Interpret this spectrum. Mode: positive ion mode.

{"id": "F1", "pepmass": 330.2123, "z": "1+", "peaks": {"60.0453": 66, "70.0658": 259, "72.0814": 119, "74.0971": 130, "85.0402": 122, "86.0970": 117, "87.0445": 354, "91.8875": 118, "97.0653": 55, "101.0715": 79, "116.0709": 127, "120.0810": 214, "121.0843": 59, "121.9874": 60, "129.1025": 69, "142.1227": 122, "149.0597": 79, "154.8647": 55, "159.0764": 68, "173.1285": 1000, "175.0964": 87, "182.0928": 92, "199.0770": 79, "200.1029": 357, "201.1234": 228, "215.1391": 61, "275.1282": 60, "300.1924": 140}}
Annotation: Small ions: 173.1285 C8H17N2O2+, 159.0764 C6H11N2O3+, 129.1025 C6H13N2O+, 120.0810 C8H10N+, 116.0709 C5H10NO2+, 101.0715 C4H9N2O+, 97.0653 C6H9O+, 87.0445 C4H7O2+, 86.0970 C5H12N+, 85.0402 C3H5N2O+, 74.0971 C4H12N+, 72.0814 C4H10N+. Possible markers: 120.0810 (phenylalanine immonium). Eluted at 2.2 min.

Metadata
Source: Homo sapiens
Instrument: Q Exactive
Study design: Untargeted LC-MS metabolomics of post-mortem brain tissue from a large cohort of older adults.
This injection: material: brain tissue
Title: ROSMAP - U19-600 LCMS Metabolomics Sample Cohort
